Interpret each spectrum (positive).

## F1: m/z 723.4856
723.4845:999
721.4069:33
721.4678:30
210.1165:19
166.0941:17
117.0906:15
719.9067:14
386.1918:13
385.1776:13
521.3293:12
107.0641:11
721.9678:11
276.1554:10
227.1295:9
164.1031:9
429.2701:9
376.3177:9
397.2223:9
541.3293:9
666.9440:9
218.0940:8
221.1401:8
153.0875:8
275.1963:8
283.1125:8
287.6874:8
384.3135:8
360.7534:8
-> Tentative composition C35H72NaO13+. This ion alone may not settle the call. RT = 361 s

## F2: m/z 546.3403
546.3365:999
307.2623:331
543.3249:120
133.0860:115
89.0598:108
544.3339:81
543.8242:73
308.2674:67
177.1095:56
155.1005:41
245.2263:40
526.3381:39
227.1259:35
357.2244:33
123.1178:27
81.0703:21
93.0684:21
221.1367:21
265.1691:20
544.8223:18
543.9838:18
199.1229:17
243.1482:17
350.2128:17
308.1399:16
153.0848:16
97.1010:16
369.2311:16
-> Small ions: 133.0860 C6H13O3+, 89.0598 C4H9O2+, 81.0703 C6H9+. Commonly read as 133.0860 (polyethylene glycol unit), 89.0598 (polyethylene glycol unit), though other structures fit. RT = 352 s

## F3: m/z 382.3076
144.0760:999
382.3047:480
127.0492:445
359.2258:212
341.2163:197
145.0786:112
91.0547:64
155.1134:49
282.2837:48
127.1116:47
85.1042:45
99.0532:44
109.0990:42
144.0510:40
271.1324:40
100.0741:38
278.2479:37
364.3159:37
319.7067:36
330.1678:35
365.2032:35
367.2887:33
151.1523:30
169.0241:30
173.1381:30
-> Tentative composition C21H40N3O3+. This scan alone may not settle the call. (p = 0.78). RT = 358 s.
Peak formulas, by exact mass: 91.0547 = C7H7+; 127.0492 = C5H7N2O2+; 127.1116 = C8H15O+; 144.0760 = C5H10N3O2+; 382.3047 = C21H40N3O3+ precursor

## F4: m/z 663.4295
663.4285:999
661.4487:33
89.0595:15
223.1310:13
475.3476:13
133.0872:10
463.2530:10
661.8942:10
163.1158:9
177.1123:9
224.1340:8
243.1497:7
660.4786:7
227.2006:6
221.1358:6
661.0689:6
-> Tentative composition C32H64NaO12+. This ion alone may not settle the call. RT = 365 s

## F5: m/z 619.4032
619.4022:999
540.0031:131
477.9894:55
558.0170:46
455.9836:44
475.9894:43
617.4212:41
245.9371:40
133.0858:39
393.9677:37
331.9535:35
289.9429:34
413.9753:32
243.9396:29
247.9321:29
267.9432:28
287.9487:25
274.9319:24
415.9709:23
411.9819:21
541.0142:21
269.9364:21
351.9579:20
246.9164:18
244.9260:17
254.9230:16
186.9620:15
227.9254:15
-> Tentative composition C30H60NaO11+. This scan alone may not settle the call. RT = 365 s

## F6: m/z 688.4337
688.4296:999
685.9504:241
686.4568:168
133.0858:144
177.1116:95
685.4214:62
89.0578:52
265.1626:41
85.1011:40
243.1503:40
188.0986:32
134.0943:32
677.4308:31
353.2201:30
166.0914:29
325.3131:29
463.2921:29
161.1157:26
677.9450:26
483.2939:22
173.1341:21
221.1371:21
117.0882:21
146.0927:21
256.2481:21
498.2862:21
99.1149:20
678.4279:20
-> Small ions: 133.0858 C6H13O3+, 85.1011 C6H13+. Commonly read as 133.0858 (polyethylene glycol unit), though other structures fit. RT = 358 s

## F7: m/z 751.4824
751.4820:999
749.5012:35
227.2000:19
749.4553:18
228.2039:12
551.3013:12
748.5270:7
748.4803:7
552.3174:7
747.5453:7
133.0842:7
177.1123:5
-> Tentative composition C36H72NaO14+. RT = 364 s

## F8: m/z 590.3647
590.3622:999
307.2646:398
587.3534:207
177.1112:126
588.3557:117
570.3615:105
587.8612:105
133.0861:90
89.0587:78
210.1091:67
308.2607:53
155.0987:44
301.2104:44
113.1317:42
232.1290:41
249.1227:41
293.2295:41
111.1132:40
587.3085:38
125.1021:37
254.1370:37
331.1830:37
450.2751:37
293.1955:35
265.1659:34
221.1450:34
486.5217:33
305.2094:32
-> Small ions: 133.0861 C6H13O3+, 113.1317 C8H17+. Commonly read as 133.0861 (polyethylene glycol unit), though other structures fit. RT = 353 s

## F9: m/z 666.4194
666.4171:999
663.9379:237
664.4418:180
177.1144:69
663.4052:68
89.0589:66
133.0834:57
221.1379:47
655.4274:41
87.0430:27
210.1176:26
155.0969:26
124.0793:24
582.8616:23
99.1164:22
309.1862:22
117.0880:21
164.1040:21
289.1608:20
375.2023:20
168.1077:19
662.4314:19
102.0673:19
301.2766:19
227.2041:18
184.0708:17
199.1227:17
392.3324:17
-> Small ions: 99.1164 C7H15+, 89.0589 C4H9O2+. Commonly read as 89.0589 (polyethylene glycol unit), though other structures fit. RT = 359 s

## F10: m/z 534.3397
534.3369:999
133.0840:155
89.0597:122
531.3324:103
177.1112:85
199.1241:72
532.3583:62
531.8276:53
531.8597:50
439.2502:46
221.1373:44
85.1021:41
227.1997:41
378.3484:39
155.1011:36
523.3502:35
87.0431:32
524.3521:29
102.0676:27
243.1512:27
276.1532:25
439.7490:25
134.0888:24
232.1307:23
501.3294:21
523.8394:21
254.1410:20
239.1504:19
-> Small ions: 89.0597 C4H9O2+. Commonly read as 89.0597 (polyethylene glycol unit), though other structures fit. RT = 360 s

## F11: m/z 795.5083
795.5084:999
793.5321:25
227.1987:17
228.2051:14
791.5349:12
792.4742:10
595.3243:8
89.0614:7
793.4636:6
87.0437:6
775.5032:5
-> Tentative composition C38H76NaO15+. This ion alone may not settle the call. RT = 364 s

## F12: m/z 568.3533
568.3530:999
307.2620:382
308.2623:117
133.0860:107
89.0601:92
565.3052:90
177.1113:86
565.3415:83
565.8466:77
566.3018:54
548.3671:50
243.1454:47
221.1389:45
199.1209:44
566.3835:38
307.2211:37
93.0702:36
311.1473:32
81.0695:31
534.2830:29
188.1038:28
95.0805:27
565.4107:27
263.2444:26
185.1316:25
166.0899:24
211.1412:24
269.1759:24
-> Small ions: 133.0860 C6H13O3+, 93.0702 C7H9+, 89.0601 C4H9O2+, 81.0695 C6H9+. Commonly read as 133.0860 (polyethylene glycol unit), 89.0601 (polyethylene glycol unit), though other structures fit. RT = 353 s

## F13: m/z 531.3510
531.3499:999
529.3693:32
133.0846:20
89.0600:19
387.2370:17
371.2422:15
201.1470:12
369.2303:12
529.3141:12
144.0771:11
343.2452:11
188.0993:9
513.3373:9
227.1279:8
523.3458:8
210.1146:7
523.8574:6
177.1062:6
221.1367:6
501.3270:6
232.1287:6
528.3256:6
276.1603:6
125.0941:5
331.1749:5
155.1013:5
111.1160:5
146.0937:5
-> Tentative composition C26H52NaO9+. This ion alone may not settle the call. RT = 365 s

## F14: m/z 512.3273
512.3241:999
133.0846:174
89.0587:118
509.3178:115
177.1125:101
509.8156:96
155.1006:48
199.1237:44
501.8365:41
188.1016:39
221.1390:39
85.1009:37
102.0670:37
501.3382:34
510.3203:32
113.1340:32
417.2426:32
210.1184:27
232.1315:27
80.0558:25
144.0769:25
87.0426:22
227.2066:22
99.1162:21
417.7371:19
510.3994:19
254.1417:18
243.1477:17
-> Small ions: 99.1162 C7H15+, 85.1009 C6H13+. RT = 360 s

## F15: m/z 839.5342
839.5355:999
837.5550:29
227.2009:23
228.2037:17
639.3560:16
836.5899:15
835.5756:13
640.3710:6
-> Tentative composition C40H80NaO16+. This ion alone may not settle the call. RT = 363 s

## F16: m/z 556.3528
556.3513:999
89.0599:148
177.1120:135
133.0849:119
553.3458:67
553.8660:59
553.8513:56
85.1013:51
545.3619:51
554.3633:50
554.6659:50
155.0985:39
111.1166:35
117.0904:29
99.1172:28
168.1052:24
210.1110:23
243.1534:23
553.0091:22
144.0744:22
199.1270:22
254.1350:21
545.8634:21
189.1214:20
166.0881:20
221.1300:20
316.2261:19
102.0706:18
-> Small ions: 117.0904 C6H13O2+, 111.1166 C8H15+, 89.0599 C4H9O2+, 85.1013 C6H13+. Commonly read as 89.0599 (polyethylene glycol unit), though other structures fit. RT = 359 s

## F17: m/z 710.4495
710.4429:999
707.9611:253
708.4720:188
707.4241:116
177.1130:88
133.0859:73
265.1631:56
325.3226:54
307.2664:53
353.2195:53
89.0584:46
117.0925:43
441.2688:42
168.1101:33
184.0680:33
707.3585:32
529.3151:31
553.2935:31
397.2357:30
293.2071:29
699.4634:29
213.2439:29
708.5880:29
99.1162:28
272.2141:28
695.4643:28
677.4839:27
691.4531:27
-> Small ions: 133.0859 C6H13O3+, 99.1162 C7H15+. Commonly read as 133.0859 (polyethylene glycol unit), though other structures fit. RT = 357 s

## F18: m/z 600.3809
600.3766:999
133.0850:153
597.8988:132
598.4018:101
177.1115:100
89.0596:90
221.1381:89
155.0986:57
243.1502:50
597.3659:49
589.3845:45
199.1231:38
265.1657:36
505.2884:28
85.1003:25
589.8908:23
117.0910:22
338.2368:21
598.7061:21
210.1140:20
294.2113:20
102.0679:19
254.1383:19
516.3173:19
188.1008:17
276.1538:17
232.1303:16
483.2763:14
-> Small ions: 117.0910 C6H13O2+, 89.0596 C4H9O2+, 85.1003 C6H13+. Commonly read as 89.0596 (polyethylene glycol unit), though other structures fit. RT = 358 s

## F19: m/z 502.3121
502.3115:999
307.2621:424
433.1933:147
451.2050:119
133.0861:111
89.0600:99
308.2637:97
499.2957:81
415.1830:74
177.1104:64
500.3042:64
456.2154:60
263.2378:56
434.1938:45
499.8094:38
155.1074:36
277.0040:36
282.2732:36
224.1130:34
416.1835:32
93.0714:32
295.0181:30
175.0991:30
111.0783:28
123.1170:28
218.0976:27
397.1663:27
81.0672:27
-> Tentative composition C27H45NNaO6+. This scan alone may not settle the call. RT = 354 s
